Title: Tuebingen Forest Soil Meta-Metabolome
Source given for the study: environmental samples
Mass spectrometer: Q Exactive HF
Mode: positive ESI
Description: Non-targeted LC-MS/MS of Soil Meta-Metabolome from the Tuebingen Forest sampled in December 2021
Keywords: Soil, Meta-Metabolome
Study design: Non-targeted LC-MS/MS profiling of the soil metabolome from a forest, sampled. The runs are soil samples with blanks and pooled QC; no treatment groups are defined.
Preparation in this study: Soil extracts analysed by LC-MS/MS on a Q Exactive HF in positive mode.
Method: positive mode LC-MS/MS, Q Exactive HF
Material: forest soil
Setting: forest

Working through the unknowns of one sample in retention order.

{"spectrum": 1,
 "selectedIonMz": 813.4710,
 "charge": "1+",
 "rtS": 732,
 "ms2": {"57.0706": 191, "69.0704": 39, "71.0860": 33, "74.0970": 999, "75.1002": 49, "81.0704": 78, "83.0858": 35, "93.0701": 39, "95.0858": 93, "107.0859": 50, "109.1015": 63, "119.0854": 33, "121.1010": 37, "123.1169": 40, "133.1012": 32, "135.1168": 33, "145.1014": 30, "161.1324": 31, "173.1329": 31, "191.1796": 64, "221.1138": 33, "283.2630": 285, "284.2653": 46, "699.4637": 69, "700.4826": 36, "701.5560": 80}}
Fragments with one fitting formula: 109.1015 C8H13+, 107.0859 C8H11+, 95.0858 C7H11+.

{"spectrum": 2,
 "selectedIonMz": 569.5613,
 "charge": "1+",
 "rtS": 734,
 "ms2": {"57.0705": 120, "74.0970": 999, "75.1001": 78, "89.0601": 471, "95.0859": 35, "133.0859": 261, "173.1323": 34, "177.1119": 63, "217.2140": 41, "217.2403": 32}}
Fragments with one fitting formula: 89.0601 C4H9O2+. Often a marker: 89.0601 (polyethylene glycol unit); isomers are possible.

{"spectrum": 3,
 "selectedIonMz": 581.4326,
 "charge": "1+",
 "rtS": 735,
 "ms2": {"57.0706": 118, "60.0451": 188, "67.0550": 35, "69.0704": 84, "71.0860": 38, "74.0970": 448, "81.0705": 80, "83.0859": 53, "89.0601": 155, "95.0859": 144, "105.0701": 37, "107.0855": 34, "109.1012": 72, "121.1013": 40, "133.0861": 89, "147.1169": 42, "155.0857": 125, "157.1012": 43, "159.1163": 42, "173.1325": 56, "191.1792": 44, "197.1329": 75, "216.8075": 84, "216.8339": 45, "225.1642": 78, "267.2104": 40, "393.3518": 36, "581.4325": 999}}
Fragments with one fitting formula: 157.1012 C12H13+, 155.0857 C12H11+, 109.1012 C8H13+, 107.0855 C8H11+, 105.0701 C8H9+, 95.0859 C7H11+, 89.0601 C4H9O2+, 83.0859 C6H11+, 71.0860 C5H11+. Often a marker: 89.0601 (polyethylene glycol unit); isomers are possible.

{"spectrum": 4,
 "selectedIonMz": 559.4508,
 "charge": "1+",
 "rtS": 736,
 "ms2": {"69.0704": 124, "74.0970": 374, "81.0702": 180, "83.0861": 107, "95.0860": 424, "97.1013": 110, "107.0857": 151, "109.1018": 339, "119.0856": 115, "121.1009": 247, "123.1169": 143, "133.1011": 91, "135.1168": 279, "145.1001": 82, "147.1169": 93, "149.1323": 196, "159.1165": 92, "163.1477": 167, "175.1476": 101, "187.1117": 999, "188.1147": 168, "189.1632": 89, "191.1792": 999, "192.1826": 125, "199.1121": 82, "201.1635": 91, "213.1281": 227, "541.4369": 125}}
Fragments with one fitting formula: 149.1323 C11H17+, 119.0856 C9H11+, 107.0857 C8H11+, 97.1013 C7H13+, 95.0860 C7H11+, 81.0702 C6H9+, 69.0704 C5H9+.

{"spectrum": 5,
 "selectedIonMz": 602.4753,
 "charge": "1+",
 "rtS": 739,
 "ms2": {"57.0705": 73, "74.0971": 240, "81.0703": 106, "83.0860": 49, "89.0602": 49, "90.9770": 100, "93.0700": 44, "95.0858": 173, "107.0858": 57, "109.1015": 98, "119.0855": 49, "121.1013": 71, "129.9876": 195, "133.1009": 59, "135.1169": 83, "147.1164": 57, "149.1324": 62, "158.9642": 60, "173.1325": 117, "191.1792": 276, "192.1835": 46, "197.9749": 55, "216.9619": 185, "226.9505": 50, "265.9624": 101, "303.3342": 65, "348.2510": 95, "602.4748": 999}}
Ion formula probably C30H66NO10+. The selected precursor is its M+2 isotope peak.

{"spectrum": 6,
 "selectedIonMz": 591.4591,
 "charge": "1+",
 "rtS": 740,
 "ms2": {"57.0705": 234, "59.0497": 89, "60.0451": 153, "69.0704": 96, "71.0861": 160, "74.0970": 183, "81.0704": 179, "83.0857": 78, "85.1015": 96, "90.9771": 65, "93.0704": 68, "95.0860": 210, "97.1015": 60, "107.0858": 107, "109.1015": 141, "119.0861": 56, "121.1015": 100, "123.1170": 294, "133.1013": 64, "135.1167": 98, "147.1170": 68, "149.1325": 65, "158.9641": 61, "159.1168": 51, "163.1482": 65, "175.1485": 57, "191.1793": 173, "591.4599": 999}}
Fragments with one fitting formula: 163.1482 C12H19+, 149.1325 C11H17+, 109.1015 C8H13+, 107.0858 C8H11+, 97.1015 C7H13+, 95.0860 C7H11+, 93.0704 C7H9+, 85.1015 C6H13+, 83.0857 C6H11+, 81.0704 C6H9+.

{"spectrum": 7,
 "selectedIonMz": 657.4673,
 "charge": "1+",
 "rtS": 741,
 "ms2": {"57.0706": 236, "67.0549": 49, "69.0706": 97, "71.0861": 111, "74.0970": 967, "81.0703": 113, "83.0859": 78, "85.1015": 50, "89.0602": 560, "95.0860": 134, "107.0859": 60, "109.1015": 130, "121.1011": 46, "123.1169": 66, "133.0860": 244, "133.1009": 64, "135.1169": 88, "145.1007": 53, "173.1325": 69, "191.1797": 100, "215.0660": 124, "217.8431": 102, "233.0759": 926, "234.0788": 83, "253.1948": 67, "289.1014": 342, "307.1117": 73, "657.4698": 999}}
Fragments with one fitting formula: 109.1015 C8H13+, 107.0859 C8H11+, 95.0860 C7H11+, 89.0602 C4H9O2+, 85.1015 C6H13+, 83.0859 C6H11+, 81.0703 C6H9+. Often a marker: 89.0602 (polyethylene glycol unit); isomers are possible.

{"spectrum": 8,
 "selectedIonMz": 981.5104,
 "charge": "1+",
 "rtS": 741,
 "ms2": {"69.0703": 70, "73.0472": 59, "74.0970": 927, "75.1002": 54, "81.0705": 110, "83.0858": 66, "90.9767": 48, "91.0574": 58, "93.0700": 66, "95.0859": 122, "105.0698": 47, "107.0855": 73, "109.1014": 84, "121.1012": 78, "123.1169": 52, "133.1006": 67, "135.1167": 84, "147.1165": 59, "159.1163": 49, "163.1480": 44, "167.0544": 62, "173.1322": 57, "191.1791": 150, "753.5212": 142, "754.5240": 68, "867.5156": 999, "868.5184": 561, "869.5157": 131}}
Fragments with one fitting formula: 109.1014 C8H13+, 107.0855 C8H11+, 95.0859 C7H11+, 93.0700 C7H9+, 83.0858 C6H11+, 69.0703 C5H9+.

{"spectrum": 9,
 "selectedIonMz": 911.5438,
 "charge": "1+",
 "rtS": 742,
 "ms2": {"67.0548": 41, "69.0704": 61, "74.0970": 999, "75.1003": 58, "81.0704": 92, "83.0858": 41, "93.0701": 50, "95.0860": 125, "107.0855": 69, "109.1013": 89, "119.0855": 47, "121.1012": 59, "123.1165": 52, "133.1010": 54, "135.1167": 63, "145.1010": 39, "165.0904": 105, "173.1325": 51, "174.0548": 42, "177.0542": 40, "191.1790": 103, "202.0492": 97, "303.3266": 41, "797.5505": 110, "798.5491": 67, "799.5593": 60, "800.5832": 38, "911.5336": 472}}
Fragments with one fitting formula: 109.1013 C8H13+, 107.0855 C8H11+, 95.0860 C7H11+, 93.0701 C7H9+.

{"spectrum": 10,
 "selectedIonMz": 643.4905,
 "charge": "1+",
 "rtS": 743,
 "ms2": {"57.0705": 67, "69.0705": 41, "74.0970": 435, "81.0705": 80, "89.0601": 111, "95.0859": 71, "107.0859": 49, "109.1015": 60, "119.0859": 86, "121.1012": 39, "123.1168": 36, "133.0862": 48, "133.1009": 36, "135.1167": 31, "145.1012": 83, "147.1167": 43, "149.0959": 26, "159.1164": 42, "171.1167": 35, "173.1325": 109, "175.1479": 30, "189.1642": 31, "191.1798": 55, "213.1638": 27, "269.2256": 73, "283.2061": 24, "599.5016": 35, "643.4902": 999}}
Fragments with one fitting formula: 171.1167 C13H15+, 149.0959 C10H13O+, 119.0859 C9H11+, 109.1015 C8H13+, 107.0859 C8H11+, 95.0859 C7H11+, 89.0601 C4H9O2+. Often a marker: 89.0601 (polyethylene glycol unit); isomers are possible.

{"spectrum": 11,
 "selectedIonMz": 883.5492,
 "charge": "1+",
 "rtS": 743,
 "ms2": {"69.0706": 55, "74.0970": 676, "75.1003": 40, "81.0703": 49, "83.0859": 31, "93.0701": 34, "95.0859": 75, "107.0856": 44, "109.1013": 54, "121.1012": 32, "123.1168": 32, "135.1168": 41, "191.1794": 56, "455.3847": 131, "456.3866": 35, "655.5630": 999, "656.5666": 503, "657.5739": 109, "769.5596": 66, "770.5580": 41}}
Fragments with one fitting formula: 109.1013 C8H13+, 95.0859 C7H11+.

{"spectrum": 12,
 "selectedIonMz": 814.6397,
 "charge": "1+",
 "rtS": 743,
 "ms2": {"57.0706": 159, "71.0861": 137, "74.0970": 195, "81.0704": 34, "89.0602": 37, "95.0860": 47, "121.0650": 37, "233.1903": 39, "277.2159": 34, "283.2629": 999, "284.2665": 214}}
Likely CCCCCCCCCCCCCCCC(=O)OCCOCCOCCOCCOCCOCCOCCOCCOc1ccc(CCCCCCCC)cc1 or a close isomer (C46H84O10, [M+NH4]+).
Assigned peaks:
283.2629 C18H35O2+
95.0860 C7H11+
71.0861 C5H11+
57.0706 C4H9+
Possible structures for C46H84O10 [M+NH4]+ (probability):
CCCCCCCCCCCCCCCC(=O)OCCOCCOCCOCCOCCOCCOCCOCCOc1ccc(CCCCCCCC)cc1 (71%)
something else (29%)

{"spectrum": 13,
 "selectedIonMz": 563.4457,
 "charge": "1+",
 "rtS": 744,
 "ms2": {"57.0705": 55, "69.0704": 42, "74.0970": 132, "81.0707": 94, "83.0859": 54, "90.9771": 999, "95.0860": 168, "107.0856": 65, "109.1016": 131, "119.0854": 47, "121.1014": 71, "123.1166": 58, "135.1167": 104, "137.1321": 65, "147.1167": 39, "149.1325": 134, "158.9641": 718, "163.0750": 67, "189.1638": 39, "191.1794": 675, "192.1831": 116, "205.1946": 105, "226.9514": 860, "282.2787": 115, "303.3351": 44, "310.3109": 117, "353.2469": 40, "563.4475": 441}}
Fragments with one fitting formula: 149.1325 C11H17+, 137.1321 C10H17+, 109.1016 C8H13+, 107.0856 C8H11+, 95.0860 C7H11+, 83.0859 C6H11+.

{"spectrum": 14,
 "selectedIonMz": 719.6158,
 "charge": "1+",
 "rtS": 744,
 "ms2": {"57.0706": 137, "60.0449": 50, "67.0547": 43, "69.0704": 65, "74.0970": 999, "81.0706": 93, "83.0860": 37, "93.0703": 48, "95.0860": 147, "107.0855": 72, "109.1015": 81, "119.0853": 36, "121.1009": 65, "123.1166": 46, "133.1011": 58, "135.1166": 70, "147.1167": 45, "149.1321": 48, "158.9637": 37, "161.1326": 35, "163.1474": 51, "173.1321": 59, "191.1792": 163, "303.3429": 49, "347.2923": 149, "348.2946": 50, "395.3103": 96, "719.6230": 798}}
Fragments with one fitting formula: 109.1015 C8H13+, 107.0855 C8H11+, 95.0860 C7H11+, 69.0704 C5H9+.

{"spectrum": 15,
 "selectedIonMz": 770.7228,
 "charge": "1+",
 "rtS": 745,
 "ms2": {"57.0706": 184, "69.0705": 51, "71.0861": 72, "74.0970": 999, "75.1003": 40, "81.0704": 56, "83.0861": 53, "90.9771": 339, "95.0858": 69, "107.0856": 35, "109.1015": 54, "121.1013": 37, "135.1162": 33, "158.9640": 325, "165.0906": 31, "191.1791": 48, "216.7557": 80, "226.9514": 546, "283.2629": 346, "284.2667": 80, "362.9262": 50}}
Fragments with one fitting formula: 109.1015 C8H13+, 95.0858 C7H11+, 81.0704 C6H9+.

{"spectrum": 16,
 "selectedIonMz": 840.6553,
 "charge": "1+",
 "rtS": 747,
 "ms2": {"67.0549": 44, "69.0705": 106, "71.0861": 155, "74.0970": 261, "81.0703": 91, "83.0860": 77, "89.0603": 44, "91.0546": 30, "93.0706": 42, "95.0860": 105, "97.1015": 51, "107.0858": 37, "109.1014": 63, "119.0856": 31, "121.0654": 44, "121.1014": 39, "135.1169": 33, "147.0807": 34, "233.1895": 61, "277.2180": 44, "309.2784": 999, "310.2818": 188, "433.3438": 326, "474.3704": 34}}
Fragments with one fitting formula: 109.1014 C8H13+, 97.1015 C7H13+, 95.0860 C7H11+, 83.0860 C6H11+, 81.0703 C6H9+.

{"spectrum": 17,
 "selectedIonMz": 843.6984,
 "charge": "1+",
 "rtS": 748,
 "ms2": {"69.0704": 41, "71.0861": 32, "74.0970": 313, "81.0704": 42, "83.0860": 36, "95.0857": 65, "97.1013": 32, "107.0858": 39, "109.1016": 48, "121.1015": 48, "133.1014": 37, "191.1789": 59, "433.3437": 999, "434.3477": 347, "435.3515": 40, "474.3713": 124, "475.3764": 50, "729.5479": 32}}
Ion formula probably C58H92NaO2+. This ion alone may not settle the call.
Assigned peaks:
433.3437 C29H46NaO+
191.1789 C14H23+
109.1016 C8H13+
95.0857 C7H11+
81.0704 C6H9+
69.0704 C5H9+

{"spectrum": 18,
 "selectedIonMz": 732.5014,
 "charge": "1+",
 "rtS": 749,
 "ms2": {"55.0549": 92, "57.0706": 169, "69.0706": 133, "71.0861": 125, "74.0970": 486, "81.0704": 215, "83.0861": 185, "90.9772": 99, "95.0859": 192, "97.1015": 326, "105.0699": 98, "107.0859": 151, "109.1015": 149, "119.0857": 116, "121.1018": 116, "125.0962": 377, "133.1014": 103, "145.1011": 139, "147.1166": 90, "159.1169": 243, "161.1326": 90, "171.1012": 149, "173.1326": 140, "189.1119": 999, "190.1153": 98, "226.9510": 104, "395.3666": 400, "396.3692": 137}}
Fragments with one fitting formula: 171.1012 C9H15O3+, 161.1326 C12H17+, 125.0962 C8H13O+, 119.0857 C9H11+, 109.1015 C8H13+, 107.0859 C8H11+, 105.0699 C8H9+, 97.1015 C7H13+, 95.0859 C7H11+, 81.0704 C6H9+.

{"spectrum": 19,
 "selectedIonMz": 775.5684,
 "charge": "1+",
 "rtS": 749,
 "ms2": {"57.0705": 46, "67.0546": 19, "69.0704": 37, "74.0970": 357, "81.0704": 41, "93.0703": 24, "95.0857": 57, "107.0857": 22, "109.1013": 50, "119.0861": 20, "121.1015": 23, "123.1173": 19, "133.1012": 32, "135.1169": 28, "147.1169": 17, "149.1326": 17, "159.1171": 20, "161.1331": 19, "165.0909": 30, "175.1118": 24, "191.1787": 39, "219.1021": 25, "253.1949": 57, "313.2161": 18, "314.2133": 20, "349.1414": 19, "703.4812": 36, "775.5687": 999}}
Ion formula probably C41H84KO10+. This ion alone may not settle the call.
